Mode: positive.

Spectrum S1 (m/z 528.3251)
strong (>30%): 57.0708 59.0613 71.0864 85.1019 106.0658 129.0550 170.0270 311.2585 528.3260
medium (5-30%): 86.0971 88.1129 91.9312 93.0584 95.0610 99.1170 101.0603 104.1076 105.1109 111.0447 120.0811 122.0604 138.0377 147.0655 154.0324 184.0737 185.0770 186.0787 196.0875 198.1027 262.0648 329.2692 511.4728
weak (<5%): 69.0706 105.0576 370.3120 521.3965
Fragments with one fitting formula: 120.0811 C8H10N+, 106.0658 C7H8N+, 104.1076 C5H14NO+, 99.1170 C7H15+, 95.0610 C5H7N2+, 88.1129 C5H14N+, 86.0971 C5H12N+, 85.1019 C6H13+, 71.0864 C5H11+, 59.0613 C2H7N2+, 57.0708 C4H9+. Often a marker: 120.0811 (phenylalanine immonium), 104.1076 (choline); isomers are possible. No confident formula. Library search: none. Eluted at 306 s.

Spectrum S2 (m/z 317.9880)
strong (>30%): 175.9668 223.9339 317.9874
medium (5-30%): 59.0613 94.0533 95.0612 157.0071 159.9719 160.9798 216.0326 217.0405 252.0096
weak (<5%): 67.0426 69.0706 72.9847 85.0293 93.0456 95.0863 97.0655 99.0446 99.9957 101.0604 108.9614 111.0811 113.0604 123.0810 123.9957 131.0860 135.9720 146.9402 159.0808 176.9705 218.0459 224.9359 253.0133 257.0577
Tentative composition C11H10Cl2N3O2S+. (p = 0.64). Eluted at 115 s.
Structure candidates for C11H9Cl2N3O2S [M+H]+, most likely first: 4-amino-2,6-dichloro-N-pyridin-2-ylbenzenesulfonamide, Nc1cc(Cl)c(S(=O)(=O)Nc2ccccn2)c(Cl)c1 7%; 2-amino-4,6-dichloro-N-pyridin-2-ylbenzenesulfonamide, Nc1cc(Cl)cc(Cl)c1S(=O)(=O)Nc1ccccn1 5%; something else 88%
Annotated peaks: 59.0613 C2H7N2+; 85.0293 C4H5O2+; 93.0456 C5H5N2+; 94.0533 C5H6N2+•; 95.0612 C5H7N2+; 99.0446 C5H7O2+; 99.9957 C4H3ClN+; 108.9614 C3H3Cl2+; 113.0604 C6H9O2+; 135.9720 C4H4Cl2N+; 146.9402 C5HCl2O+; 159.9719 C6H4Cl2N+; 175.9668 C6H4Cl2NO+; 216.0326 C11H7ClN3+; 217.0405 C11H8ClN3+•; 223.9339 C6H4Cl2NO2S+ loss of C5H6N2; 252.0096 C11H8Cl2N3+ loss of H2O2S; 317.9874 C11H10Cl2N3O2S+ precursor

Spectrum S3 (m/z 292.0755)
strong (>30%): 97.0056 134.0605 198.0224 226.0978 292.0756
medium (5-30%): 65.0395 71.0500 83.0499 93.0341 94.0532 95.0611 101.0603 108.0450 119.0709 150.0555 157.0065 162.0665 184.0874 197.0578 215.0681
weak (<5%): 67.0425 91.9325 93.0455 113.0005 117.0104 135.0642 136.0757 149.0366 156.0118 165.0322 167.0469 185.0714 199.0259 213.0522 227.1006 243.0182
Likely CC(=O)Nc1ccc(S(=O)(=O)Nc2ccccn2)cc1 (C13H13N3O3S, [M+H]+). (p = 0.80). Eluted at 107 s.
Structure candidates for C13H13N3O3S [M+H]+, most likely first: CC(=O)Nc1ccc(S(=O)(=O)Nc2ccccn2)cc1 80%; something else 20%
Annotated peaks: 65.0395 C5H5+; 71.0500 C4H7O+; 83.0499 C5H7O+; 93.0341 C6H5O+; 94.0532 C5H6N2+•; 95.0611 C5H7N2+ (piece *Nc1ccccn1); 101.0603 C5H9O2+; 108.0450 C6H6NO+; 134.0605 C8H8NO+ (piece *c1ccc(NC(C)=O)cc1); 136.0757 C8H10NO+ (piece *c1ccc(NC(C)=O)cc1); 150.0555 C8H8NO2+; 156.0118 C6H6NO2S+; 157.0065 C5H5N2O2S+ (piece *S(=O)(=O)Nc1ccccn1); 162.0665 C8H8N3O+; 167.0469 C7H7N2O3+; 184.0874 C11H10N3+; 198.0224 C8H8NO3S+ (piece *S(=O)(=O)c1ccc(NC(C)=O)cc1); 226.0978 C13H12N3O+ loss of H2O2S; 292.0756 C13H14N3O3S+ precursor

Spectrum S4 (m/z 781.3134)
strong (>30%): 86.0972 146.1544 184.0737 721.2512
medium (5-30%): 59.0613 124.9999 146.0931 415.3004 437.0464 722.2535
Fragments with one fitting formula: 146.1544 C8H20NO+, 86.0972 C5H12N+, 59.0613 C2H7N2+. No confident formula. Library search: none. Eluted at 252 s.

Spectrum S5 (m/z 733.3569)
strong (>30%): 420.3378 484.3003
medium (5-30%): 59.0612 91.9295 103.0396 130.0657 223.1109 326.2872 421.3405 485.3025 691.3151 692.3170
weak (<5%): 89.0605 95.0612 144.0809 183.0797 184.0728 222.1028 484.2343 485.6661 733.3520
Neutral losses: C3H6 to 691.3151. Fragments with one fitting formula: 130.0657 C9H8N+, 103.0396 C4H7O3+, 59.0612 C2H7N2+. No confident formula. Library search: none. Eluted at 270 s.

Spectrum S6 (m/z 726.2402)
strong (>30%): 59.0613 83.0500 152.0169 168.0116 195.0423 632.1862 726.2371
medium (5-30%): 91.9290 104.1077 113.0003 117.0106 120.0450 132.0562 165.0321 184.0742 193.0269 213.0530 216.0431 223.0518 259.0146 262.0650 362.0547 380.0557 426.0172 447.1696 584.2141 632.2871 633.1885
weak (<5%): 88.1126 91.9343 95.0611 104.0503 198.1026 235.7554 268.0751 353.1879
Fragments with one fitting formula: 104.1077 C5H14NO+, 59.0613 C2H7N2+. No confident formula. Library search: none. Eluted at 114 s.

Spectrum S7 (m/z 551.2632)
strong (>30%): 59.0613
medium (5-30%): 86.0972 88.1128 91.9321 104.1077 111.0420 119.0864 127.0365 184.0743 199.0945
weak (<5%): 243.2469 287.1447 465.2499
Fragments with one fitting formula: 119.0864 C9H11+, 104.1077 C5H14NO+, 88.1128 C5H14N+, 86.0972 C5H12N+, 59.0613 C2H7N2+. No confident formula. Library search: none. Eluted at 200 s.

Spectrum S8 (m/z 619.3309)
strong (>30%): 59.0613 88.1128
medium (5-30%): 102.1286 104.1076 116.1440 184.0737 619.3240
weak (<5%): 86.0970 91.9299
Fragments with one fitting formula: 116.1440 C7H18N+, 104.1076 C5H14NO+, 102.1286 C6H16N+, 88.1128 C5H14N+, 59.0613 C2H7N2+. No confident formula. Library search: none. Eluted at 161 s.

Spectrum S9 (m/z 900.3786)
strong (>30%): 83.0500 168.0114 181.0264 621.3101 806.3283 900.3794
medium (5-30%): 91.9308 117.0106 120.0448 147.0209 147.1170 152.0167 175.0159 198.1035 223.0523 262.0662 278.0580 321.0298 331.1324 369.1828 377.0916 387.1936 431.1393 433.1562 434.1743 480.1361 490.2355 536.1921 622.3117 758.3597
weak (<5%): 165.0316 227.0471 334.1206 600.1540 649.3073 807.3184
Fragments with one fitting formula: 83.0500 C5H7O+. No confident formula. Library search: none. Eluted at 218 s.

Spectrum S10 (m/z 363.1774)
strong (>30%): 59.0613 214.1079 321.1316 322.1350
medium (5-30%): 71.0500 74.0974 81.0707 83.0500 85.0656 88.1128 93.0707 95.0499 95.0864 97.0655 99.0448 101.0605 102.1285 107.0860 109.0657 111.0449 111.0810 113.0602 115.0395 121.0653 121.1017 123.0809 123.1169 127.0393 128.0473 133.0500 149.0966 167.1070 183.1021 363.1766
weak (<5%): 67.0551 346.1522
Neutral losses: C3H6 to 321.1316. Fragments with one fitting formula: 123.1169 C9H15+, 121.1017 C9H13+, 115.0395 C5H7O3+, 107.0860 C8H11+, 102.1285 C6H16N+, 95.0864 C7H11+, 93.0707 C7H9+, 88.1128 C5H14N+, 83.0500 C5H7O+, 81.0707 C6H9+, 74.0974 C4H12N+, 71.0500 C4H7O+, 59.0613 C2H7N2+. No confident formula. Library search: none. Eluted at 115 s.

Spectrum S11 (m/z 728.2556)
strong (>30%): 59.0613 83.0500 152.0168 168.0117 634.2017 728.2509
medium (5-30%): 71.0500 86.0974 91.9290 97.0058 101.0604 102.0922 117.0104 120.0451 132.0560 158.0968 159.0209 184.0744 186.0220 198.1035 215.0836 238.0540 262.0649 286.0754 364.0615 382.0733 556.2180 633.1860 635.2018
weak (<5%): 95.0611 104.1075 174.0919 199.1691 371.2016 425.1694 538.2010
Fragments with one fitting formula: 158.0968 C11H12N+, 132.0560 C7H6N3+, 86.0974 C5H12N+, 71.0500 C4H7O+, 59.0613 C2H7N2+. No confident formula. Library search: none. Eluted at 113 s.

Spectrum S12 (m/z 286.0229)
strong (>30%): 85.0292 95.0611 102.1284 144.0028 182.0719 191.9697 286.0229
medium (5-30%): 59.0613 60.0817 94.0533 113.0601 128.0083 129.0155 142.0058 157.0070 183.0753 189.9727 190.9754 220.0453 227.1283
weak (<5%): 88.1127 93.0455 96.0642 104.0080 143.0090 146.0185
Fragments with one fitting formula: 95.0611 C5H7N2+, 85.0292 C4H5O2+, 60.0817 C3H10N+, 59.0613 C2H7N2+. Often a marker: 85.0292 (the acylcarnitine marker); isomers are possible. No confident formula. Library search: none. Eluted at 106 s.

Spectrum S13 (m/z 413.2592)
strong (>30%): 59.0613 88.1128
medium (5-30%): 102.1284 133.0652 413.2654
Tentative formulas, best first: C28H33N2O+ 0.67. Top candidate: [M+H]+ of C28H32N2O. Assuming C28H33N2O+: assigned ions: 133.0652 C9H9O+, 102.1284 C6H16N+, 88.1128 C5H14N+, 59.0613 C2H7N2+. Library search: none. Eluted at 176 s.

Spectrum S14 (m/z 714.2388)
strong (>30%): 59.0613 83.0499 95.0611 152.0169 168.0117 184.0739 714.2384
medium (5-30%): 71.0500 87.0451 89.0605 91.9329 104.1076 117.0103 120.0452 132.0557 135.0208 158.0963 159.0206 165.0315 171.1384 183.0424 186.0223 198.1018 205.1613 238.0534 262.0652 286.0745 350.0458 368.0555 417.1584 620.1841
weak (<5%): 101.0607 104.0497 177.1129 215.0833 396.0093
Fragments with one fitting formula: 132.0557 C7H6N3+, 104.1076 C5H14NO+, 95.0611 C5H7N2+, 89.0605 C4H9O2+, 87.0451 C4H7O2+, 71.0500 C4H7O+, 59.0613 C2H7N2+. Often a marker: 104.1076 (choline); isomers are possible. No confident formula. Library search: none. Eluted at 115 s.

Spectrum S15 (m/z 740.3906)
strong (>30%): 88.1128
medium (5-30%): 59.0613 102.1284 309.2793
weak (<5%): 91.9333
Fragments with one fitting formula: 102.1284 C6H16N+, 88.1128 C5H14N+, 59.0613 C2H7N2+. No confident formula. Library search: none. Eluted at 310 s.

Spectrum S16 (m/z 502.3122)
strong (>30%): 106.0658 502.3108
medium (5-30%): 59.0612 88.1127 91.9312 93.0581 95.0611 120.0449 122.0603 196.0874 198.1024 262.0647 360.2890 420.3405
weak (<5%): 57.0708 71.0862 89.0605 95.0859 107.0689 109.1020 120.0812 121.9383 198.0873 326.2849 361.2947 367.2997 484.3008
Fragments with one fitting formula: 106.0658 C7H8N+, 95.0611 C5H7N2+, 88.1127 C5H14N+, 71.0862 C5H11+, 59.0612 C2H7N2+, 57.0708 C4H9+. Tentative formulas, best first: C24H44N3O8+ 0.43. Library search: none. Eluted at 295 s.

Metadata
Organism: Homo sapiens
MS platform: Q-Exactive
Preparation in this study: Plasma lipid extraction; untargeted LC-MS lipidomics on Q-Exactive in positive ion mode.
Clinical group: early-stage lung cancer
Method: positive mode LC-MS, Q-Exactive
Material: plasma
Data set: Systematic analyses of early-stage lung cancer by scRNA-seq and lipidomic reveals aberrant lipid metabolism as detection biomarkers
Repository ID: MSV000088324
